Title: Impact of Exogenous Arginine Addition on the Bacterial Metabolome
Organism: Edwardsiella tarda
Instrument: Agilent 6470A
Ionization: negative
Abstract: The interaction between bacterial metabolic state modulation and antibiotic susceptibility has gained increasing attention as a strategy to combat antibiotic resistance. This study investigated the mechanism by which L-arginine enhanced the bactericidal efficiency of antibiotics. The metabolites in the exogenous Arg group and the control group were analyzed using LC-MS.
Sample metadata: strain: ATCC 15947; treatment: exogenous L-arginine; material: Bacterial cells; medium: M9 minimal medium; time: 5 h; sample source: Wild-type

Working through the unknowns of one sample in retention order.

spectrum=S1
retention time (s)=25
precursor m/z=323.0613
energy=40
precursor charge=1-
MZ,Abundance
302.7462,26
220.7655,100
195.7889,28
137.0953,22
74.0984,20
Reads as inorganic or metal-containing ion. The spectrum may be mixed.

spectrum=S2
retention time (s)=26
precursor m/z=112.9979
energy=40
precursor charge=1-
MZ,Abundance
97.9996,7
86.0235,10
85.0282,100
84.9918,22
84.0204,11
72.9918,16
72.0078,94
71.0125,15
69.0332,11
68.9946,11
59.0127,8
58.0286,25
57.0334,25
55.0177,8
No confident formula. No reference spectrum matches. The spectrum may be mixed.

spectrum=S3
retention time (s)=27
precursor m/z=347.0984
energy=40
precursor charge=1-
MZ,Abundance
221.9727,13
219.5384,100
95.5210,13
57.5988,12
Tentative composition C14H19O10-. A better scan would help confirm this. Much of the strong signal is not assigned to this ion.

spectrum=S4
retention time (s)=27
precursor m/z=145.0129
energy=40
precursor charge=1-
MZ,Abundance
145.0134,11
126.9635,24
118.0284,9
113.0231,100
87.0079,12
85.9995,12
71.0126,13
Tentative composition C5H5O5-. The spectrum may be mixed.

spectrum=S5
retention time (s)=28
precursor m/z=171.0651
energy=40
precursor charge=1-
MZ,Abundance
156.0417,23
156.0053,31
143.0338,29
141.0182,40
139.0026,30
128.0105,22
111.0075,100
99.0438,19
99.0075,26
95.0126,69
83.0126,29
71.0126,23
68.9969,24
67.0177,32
Tentative composition C8H11O4-. The spectrum may be mixed.
Peak assignments: m/z 67.0177 C4H3O-; m/z 68.9969 C3HO2-; m/z 71.0126 C3H3O2-; m/z 83.0126 C4H3O2- loss of C4H8O2; m/z 95.0126 C5H3O2- loss of C3H8O2; m/z 99.0075 C4H3O3- loss of C4H8O; m/z 99.0438 C5H7O2- loss of C3H4O2; m/z 111.0075 C5H3O3- loss of C3H8O; m/z 141.0182 C6H5O4- loss of C2H6; m/z 143.0338 C6H7O4- loss of C2H4

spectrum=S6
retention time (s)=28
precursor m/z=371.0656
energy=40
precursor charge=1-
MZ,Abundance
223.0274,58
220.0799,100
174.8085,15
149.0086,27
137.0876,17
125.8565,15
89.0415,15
Ranked ion formulas (unconfirmed): C13H15N4O7S-, score 0.20. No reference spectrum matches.

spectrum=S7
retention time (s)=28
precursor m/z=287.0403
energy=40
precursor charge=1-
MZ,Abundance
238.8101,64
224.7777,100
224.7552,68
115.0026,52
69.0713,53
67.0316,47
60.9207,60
Reads as inorganic or metal-containing ion. The spectrum may be mixed.

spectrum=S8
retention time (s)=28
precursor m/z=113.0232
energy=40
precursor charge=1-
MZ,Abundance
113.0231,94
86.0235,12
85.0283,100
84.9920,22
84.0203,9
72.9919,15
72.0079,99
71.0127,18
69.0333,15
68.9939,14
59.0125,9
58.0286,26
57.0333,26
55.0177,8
Tentative composition C5H5O3-. May be an in-source fragment. The spectrum may be mixed.
Peak assignments: m/z 55.0177 C3H3O- loss of C2H2O2; m/z 57.0333 C3H5O- loss of C2O2; m/z 59.0125 C2H3O2- loss of C3H2O; m/z 69.0333 C4H5O- loss of CO2; m/z 71.0127 C3H3O2- loss of C2H2O; m/z 72.9919 C2HO3- loss of C3H4; m/z 84.9920 C3HO3- loss of C2H4; m/z 85.0283 C4H5O2- loss of CO; m/z 113.0231 C5H5O3- (precursor)

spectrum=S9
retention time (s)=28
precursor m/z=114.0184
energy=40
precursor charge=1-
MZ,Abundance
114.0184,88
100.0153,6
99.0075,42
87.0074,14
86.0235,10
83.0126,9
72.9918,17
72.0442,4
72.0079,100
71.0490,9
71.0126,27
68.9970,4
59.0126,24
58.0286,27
Losses from the precursor: HCN to 87.0074, C2H2O to 72.0079, HNCO to 71.0126. No confident formula. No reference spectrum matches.

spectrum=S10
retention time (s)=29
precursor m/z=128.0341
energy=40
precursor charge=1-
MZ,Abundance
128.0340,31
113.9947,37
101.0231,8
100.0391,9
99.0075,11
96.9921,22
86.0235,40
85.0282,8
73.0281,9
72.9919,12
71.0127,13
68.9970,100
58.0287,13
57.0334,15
Tentative composition C5H6NO3-.
Peak assignments: m/z 57.0334 C3H5O- loss of C2HNO2; m/z 58.0287 C2H4NO- loss of C3H2O2; m/z 68.9970 C3HO2- loss of C2H5NO; m/z 71.0127 C3H3O2- loss of C2H3NO; m/z 72.9919 C2HO3- loss of C3H5N; m/z 73.0281 C3H5O2- loss of C2HNO; m/z 85.0282 C4H5O2- loss of HNCO; m/z 86.0235 C3H4NO2- loss of C2H2O; m/z 96.9921 C4HO3- loss of CH5N; m/z 99.0075 C4H3O3- loss of CH3N; m/z 100.0391 C4H6NO2- loss of CO; m/z 101.0231 C4H5O3- loss of HCN; m/z 128.0340 C5H6NO3- (precursor)

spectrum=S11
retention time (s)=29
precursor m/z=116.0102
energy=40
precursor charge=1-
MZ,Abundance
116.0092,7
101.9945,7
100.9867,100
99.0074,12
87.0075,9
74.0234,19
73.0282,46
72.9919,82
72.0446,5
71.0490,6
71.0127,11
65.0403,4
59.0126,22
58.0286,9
Tentative composition C2H2N3O3-. Much of the strong signal is not assigned to this ion.

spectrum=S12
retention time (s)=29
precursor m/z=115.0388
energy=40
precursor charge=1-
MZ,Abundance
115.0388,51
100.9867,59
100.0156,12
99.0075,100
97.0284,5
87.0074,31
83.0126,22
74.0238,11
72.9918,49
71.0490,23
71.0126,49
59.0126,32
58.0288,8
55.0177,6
Tentative composition C5H7O3-. The spectrum may be mixed.
Peak assignments: m/z 55.0177 C3H3O- loss of C2H4O2; m/z 59.0126 C2H3O2- loss of C3H4O; m/z 71.0126 C3H3O2- loss of C2H4O; m/z 71.0490 C4H7O- loss of CO2; m/z 72.9918 C2HO3- loss of C3H6; m/z 83.0126 C4H3O2- loss of CH4O; m/z 87.0074 C3H3O3- loss of C2H4; m/z 97.0284 C5H5O2- loss of H2O; m/z 99.0075 C4H3O3- loss of CH4; m/z 115.0388 C5H7O3- (precursor)

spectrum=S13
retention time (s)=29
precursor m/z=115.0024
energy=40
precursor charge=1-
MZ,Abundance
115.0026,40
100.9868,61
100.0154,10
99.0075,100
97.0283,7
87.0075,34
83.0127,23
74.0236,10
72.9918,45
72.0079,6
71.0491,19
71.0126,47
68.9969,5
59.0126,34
Tentative composition C4H3O4-. The spectrum may be mixed.
Peak assignments: m/z 59.0126 C2H3O2- loss of C2O2; m/z 68.9969 C3HO2- loss of CH2O2; m/z 71.0126 C3H3O2- loss of CO2; m/z 72.9918 C2HO3- loss of C2H2O; m/z 87.0075 C3H3O3- loss of CO; m/z 100.9868 C3HO4- loss of CH2; m/z 115.0026 C4H3O4- (precursor)

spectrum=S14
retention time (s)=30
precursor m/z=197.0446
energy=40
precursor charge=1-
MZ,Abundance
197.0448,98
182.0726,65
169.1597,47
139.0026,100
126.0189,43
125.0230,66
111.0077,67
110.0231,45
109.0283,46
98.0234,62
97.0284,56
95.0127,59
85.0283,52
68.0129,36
Tentative composition C9H9O5-. A better scan would help confirm this. The spectrum may be mixed.
Peak assignments: m/z 85.0283 C4H5O2-; m/z 95.0127 C5H3O2-; m/z 97.0284 C5H5O2-; m/z 109.0283 C6H5O2- loss of C3H4O3; m/z 111.0077 C5H3O3- loss of C4H6O2; m/z 125.0230 C6H5O3- loss of C3H4O2; m/z 197.0448 C9H9O5- (precursor)

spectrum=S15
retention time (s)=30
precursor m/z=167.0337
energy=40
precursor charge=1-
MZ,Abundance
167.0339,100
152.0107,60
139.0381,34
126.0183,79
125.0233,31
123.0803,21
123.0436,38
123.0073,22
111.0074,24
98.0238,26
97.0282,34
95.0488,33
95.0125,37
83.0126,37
Tentative composition C8H7O4-. The spectrum may be mixed.
Peak assignments: m/z 83.0126 C4H3O2- loss of C4H4O2; m/z 95.0125 C5H3O2- loss of C3H4O2; m/z 95.0488 C6H7O- loss of C2O3; m/z 97.0282 C5H5O2- loss of C3H2O2; m/z 111.0074 C5H3O3- loss of C3H4O; m/z 123.0436 C7H7O2- loss of CO2; m/z 125.0233 C6H5O3- loss of C2H2O; m/z 139.0381 C7H7O3- loss of CO; m/z 167.0339 C8H7O4- (precursor)

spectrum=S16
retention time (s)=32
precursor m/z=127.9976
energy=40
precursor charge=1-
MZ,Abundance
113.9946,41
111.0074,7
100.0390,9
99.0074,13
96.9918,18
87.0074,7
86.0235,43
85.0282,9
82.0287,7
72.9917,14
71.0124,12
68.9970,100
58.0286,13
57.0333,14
No confident formula. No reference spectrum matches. The spectrum may be mixed.

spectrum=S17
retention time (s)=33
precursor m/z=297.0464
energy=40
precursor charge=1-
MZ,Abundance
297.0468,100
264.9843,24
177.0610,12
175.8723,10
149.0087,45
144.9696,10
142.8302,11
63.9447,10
Reads as inorganic or metal-containing ion.

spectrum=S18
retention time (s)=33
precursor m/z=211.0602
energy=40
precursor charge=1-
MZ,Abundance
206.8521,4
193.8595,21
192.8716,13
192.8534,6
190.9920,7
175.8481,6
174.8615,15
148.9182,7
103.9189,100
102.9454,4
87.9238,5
Tentative composition C10H11O5-. This ion alone may not settle the call. Much of the strong signal is not assigned to this ion.

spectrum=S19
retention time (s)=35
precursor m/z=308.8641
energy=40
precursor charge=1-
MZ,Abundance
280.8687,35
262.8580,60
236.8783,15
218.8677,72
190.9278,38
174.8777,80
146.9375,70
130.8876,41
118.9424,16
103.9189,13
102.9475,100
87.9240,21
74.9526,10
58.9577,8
Reads as inorganic or metal-containing ion.

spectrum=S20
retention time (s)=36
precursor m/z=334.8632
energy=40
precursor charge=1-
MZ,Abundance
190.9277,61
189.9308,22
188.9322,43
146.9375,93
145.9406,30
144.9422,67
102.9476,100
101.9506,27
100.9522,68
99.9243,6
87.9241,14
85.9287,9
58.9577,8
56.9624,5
Reads as inorganic or metal-containing ion.

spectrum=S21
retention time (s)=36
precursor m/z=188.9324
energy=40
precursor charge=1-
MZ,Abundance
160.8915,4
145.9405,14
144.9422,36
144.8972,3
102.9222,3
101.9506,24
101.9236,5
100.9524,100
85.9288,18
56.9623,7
Reads as inorganic or metal-containing ion.

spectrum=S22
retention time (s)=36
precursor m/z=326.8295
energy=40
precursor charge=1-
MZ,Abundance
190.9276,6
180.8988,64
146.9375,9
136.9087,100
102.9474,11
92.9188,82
Reads as inorganic or metal-containing ion.

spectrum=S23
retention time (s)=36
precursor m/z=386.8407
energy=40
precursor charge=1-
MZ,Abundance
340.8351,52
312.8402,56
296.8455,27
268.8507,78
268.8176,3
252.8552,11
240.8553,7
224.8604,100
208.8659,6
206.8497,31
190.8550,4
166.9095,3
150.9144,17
Reads as inorganic or metal-containing ion.

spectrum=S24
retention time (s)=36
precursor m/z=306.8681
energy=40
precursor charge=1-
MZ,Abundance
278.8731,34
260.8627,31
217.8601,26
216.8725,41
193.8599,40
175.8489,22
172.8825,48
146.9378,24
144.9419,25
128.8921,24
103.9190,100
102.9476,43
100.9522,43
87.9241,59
Reads as inorganic or metal-containing ion.

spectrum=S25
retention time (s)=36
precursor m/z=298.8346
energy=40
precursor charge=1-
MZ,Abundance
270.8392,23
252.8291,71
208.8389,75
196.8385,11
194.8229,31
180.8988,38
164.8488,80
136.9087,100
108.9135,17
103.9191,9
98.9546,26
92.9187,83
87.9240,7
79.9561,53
Reads as inorganic or metal-containing ion.

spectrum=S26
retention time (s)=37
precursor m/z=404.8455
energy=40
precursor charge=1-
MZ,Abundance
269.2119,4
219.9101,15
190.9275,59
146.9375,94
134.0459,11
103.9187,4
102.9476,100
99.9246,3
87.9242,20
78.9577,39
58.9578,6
Reads as inorganic or metal-containing ion.

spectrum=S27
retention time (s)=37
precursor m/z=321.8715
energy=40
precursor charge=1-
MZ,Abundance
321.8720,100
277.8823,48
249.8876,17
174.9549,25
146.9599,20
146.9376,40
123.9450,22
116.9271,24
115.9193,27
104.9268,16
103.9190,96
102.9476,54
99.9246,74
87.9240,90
Reads as inorganic or metal-containing ion.

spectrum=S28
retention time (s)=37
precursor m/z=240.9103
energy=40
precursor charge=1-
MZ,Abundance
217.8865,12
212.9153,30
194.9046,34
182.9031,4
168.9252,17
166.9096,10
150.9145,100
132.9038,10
Reads as inorganic or metal-containing ion.

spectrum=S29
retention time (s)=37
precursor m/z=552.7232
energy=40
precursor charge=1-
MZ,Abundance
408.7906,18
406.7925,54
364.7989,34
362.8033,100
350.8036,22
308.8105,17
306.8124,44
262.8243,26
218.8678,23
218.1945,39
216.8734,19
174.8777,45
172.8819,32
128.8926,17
Reads as inorganic or metal-containing ion.
